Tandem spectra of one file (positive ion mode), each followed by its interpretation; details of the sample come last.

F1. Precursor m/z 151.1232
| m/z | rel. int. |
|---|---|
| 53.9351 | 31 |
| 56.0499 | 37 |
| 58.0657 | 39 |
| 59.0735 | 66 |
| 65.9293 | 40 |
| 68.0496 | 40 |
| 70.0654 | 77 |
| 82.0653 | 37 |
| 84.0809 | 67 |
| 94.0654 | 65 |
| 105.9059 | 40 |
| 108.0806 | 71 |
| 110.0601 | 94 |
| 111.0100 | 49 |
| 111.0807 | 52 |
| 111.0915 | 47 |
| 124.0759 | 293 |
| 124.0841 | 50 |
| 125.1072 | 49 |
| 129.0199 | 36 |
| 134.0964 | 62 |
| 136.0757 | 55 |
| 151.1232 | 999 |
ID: Tentative composition C9H15N2+. tR 1.6 min.

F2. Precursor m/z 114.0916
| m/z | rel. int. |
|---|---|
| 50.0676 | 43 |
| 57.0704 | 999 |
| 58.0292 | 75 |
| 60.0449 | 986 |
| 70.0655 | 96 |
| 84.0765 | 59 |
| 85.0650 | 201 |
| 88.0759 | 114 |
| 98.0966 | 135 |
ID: C6H12NO+; most likely C6H11NO as [M+H]+. No structure assigned. tR 1.6 min.
Peak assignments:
  57.0704: C4H9+ loss of C2H3NO
  58.0292: C2H4NO+ loss of C4H8
  60.0449: C2H6NO+ loss of C4H6
  70.0655: C4H8N+ loss of C2H4O
  85.0650: C5H9O+ loss of CH3N
  88.0759: C4H10NO+ loss of C2H2

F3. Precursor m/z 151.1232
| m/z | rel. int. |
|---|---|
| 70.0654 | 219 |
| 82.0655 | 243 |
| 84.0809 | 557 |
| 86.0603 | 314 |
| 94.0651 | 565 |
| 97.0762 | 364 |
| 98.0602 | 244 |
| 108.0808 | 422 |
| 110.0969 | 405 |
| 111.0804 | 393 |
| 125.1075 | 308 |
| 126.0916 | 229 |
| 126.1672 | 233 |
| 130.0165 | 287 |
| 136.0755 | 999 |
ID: Tentative composition C9H15N2+. tR 1.6 min.
Peak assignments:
  70.0654: C4H8N+ loss of C5H7N
  82.0655: C5H8N+ loss of C4H7N
  84.0809: C5H10N+ loss of C4H5N
  94.0651: C6H8N+ loss of C3H7N
  97.0762: C5H9N2+ loss of C4H6
  108.0808: C7H10N+ loss of C2H5N
  110.0969: C7H12N+ loss of C2H3N
  125.1075: C7H13N2+ loss of C2H2

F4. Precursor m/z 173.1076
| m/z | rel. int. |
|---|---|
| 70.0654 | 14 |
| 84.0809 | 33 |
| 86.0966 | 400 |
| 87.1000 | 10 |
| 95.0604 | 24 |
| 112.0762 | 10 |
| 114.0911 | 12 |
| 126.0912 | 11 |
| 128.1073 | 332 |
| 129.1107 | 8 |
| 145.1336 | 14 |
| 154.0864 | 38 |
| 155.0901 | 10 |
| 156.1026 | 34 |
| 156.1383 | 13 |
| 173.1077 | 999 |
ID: Tentative composition C11H13N2+. tR 1.6 min.

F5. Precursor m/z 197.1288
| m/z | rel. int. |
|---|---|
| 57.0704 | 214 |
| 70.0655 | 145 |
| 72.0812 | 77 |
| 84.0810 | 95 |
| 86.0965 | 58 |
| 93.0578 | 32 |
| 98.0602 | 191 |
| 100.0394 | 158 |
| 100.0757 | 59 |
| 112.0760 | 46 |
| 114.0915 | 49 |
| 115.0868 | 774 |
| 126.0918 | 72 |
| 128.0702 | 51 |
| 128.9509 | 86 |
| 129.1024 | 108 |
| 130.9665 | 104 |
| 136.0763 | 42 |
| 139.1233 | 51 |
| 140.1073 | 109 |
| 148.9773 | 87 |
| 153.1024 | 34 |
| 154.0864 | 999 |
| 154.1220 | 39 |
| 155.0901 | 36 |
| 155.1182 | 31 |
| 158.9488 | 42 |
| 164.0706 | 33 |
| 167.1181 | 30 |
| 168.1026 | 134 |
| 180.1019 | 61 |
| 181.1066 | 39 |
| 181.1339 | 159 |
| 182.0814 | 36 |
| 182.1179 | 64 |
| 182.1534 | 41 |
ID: Tentative composition C10H17N2O2+. tR 1.6 min.
Peak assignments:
  57.0704: C4H9+
  70.0655: C4H8N+
  72.0812: C4H10N+
  84.0810: C5H10N+
  86.0965: C5H12N+
  98.0602: C5H8NO+ loss of C5H9NO
  100.0394: C4H6NO2+ loss of C6H11N
  100.0757: C5H10NO+ loss of C5H7NO
  112.0760: C6H10NO+ loss of C4H7NO
  114.0915: C6H12NO+ loss of C4H5NO
  115.0868: C5H11N2O+ loss of C5H6O
  126.0918: C7H12NO+ loss of C3H5NO
  128.0702: C6H10NO2+ loss of C4H7N
  129.1024: C6H13N2O+ loss of C4H4O
  136.0763: C8H10NO+ loss of C2H7NO
  139.1233: C8H15N2+ loss of C2H2O2
  140.1073: C8H14NO+ loss of C2H3NO
  154.0864: C8H12NO2+ loss of C2H5N
  168.1026: C9H14NO2+ loss of CH3N
  180.1019: C10H14NO2+ loss of NH3

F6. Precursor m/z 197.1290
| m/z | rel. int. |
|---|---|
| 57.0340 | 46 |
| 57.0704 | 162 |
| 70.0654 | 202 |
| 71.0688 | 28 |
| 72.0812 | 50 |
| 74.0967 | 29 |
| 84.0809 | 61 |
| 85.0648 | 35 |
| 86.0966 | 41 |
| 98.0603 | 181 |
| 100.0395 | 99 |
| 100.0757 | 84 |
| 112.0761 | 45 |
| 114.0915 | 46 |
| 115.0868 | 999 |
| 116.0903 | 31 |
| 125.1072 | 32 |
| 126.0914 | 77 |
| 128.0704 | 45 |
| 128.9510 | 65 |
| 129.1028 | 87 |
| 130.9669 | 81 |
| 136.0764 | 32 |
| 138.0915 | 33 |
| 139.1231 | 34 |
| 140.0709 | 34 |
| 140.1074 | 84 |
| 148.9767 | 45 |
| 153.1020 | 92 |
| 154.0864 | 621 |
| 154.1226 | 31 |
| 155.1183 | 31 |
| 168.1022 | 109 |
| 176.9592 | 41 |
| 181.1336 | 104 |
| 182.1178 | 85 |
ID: Tentative composition C10H17N2O2+. tR 1.6 min.
Peak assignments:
  57.0340: C3H5O+
  57.0704: C4H9+
  70.0654: C4H8N+
  72.0812: C4H10N+
  84.0809: C5H10N+
  86.0966: C5H12N+
  98.0603: C5H8NO+ loss of C5H9NO
  100.0395: C4H6NO2+ loss of C6H11N
  100.0757: C5H10NO+ loss of C5H7NO
  112.0761: C6H10NO+ loss of C4H7NO
  114.0915: C6H12NO+ loss of C4H5NO
  115.0868: C5H11N2O+ loss of C5H6O
  126.0914: C7H12NO+ loss of C3H5NO
  128.0704: C6H10NO2+ loss of C4H7N
  129.1028: C6H13N2O+ loss of C4H4O
  140.1074: C8H14NO+ loss of C2H3NO
  153.1020: C8H13N2O+ loss of C2H4O
  154.0864: C8H12NO2+ loss of C2H5N
  168.1022: C9H14NO2+ loss of CH3N

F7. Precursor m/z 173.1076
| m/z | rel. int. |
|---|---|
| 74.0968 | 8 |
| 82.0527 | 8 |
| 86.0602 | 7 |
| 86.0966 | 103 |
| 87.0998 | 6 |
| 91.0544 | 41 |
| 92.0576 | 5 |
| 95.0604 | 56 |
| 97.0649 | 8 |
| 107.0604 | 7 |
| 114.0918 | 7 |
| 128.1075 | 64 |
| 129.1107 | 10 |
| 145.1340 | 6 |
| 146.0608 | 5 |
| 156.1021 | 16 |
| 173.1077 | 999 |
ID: Tentative composition C11H13N2+. tR 1.6 min.

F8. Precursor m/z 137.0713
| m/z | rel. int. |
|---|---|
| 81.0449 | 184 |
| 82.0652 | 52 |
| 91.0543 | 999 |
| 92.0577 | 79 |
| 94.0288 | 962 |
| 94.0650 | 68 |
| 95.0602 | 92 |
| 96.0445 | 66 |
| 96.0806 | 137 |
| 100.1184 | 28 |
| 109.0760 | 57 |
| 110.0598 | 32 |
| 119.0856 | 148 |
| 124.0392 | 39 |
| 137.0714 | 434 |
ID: Tentative composition C7H9N2O+. tR 1.6 min.

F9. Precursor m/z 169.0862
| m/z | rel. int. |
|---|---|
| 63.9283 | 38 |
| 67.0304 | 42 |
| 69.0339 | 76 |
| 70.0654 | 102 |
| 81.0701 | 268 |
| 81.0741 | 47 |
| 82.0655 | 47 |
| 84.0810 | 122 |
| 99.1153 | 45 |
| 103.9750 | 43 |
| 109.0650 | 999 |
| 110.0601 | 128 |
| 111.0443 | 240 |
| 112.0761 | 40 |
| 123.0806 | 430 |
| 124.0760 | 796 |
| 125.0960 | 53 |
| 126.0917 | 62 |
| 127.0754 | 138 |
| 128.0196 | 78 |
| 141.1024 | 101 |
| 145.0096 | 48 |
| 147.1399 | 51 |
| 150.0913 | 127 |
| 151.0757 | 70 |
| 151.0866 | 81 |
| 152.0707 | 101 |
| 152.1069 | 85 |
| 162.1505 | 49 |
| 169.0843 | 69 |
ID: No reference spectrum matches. No formula scored well. Mass differences fit C2H2O to 127.0754, CH2O2 to 123.0806, C2H4O2 to 109.0650. Fragments with one fitting formula: 151.0757 C9H11O2+, 127.0754 C7H11O2+, 125.0960 C8H13O+, 124.0760 C7H10NO+, 123.0806 C8H11O+, 111.0443 C6H7O2+, 110.0601 C6H8NO+, 109.0650 C7H9O+, 81.0701 C6H9+, 69.0339 C4H5O+. tR 1.6 min.

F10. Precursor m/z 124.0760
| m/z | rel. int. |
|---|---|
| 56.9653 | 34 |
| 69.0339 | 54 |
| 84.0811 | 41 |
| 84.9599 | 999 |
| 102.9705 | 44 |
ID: Tentative composition C7H10NO+. A better scan would help confirm this. Much of the strong signal is not assigned to this ion. tR 1.6 min.

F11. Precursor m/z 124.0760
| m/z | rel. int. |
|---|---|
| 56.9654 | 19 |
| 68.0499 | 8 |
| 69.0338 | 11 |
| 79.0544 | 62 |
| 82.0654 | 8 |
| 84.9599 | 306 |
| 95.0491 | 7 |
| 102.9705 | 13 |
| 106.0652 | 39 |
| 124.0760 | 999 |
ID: C7H10NO+; most likely C7H9NO as [M+H]+. No structure assigned. tR 1.6 min.

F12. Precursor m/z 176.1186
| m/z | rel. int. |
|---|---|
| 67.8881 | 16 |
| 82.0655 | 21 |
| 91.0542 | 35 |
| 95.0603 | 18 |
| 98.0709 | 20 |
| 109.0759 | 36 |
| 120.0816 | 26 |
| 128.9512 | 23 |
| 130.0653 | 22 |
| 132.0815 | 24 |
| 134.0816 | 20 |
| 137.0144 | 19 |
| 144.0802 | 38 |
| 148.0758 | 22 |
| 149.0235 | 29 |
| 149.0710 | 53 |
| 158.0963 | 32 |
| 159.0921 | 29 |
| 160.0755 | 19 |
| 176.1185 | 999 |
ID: The ion is C10H14N3+. A better scan would help confirm this. tR 1.6 min.

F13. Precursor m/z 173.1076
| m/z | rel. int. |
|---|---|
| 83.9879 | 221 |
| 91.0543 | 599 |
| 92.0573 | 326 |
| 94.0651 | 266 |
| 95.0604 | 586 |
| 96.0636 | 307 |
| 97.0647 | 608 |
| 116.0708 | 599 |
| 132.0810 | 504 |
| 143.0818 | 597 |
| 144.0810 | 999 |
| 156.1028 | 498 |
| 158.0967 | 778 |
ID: The ion is C11H13N2+. tR 1.6 min.

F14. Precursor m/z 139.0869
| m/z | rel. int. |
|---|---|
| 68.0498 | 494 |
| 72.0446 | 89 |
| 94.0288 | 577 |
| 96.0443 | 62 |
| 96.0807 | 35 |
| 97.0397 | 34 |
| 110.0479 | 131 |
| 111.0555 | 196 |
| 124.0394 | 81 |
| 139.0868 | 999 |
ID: Tentative composition C7H11N2O+. tR 1.6 min.
Peak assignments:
  68.0498: C4H6N+ loss of C3H5NO
  72.0446: C3H6NO+ loss of C4H5N
  94.0288: C5H4NO+ loss of C2H7N
  96.0443: C5H6NO+ loss of C2H5N
  96.0807: C6H10N+ loss of HNCO
  97.0397: C4H5N2O+ loss of C3H6
  110.0479: C5H6N2O+•
  111.0555: C5H7N2O+ loss of C2H4
  139.0868: precursor

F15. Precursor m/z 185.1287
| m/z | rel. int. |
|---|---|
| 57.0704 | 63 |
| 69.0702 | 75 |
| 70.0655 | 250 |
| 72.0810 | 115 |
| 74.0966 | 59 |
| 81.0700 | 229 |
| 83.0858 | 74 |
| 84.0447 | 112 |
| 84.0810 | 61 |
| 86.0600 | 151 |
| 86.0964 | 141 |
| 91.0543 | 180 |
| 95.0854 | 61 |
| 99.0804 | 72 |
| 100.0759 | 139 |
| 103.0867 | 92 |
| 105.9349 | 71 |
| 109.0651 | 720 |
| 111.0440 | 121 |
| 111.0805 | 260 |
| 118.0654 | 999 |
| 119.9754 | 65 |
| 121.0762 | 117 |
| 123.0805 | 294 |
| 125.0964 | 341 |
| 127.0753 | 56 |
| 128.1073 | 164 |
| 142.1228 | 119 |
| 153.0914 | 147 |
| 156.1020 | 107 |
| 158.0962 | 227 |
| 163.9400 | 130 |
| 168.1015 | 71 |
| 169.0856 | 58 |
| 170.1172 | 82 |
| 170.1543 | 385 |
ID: Tentative composition C9H17N2O2+. tR 1.6 min.
Peak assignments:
  57.0704: C4H9+
  69.0702: C5H9+
  70.0655: C4H8N+
  72.0810: C4H10N+
  74.0966: C4H12N+
  81.0700: C6H9+
  83.0858: C6H11+
  84.0447: C4H6NO+
  84.0810: C5H10N+
  86.0600: C4H8NO+ loss of C5H9NO
  86.0964: C5H12N+ loss of C4H5NO2
  91.0543: C7H7+ loss of C2H10N2O2
  95.0854: C7H11+ loss of C2H6N2O2
  99.0804: C6H11O+ loss of C3H6N2O
  100.0759: C5H10NO+ loss of C4H7NO
  103.0867: C4H11N2O+ loss of C5H6O
  109.0651: C7H9O+ loss of C2H8N2O
  111.0440: C6H7O2+ loss of C3H10N2
  111.0805: C7H11O+ loss of C2H6N2O
  118.0654: C8H8N+ loss of CH9NO2
  121.0762: C7H9N2+ loss of C2H8O2
  123.0805: C8H11O+ loss of CH6N2O
  125.0964: C8H13O+ loss of CH4N2O
  127.0753: C7H11O2+ loss of C2H6N2
  128.1073: C7H14NO+ loss of C2H3NO
  142.1228: C8H16NO+ loss of HNCO
  156.1020: C8H14NO2+ loss of CH3N
  168.1015: C9H14NO2+ loss of NH3

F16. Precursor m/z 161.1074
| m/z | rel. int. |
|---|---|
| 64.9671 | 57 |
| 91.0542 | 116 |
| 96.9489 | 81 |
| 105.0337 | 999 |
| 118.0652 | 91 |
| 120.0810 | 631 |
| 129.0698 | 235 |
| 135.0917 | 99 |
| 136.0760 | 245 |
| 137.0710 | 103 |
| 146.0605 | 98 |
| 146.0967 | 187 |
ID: Tentative composition C10H13N2+. Much of the strong signal is not assigned to this ion. tR 1.6 min.

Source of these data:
Species: Homo sapiens
Instrument: Q Exactive
Material: tooth crown (enamel and dentin)
Treatment: hydrogen peroxide bleaching
Method: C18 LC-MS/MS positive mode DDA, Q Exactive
Project: phase 3 300 human teeth samples
Tags: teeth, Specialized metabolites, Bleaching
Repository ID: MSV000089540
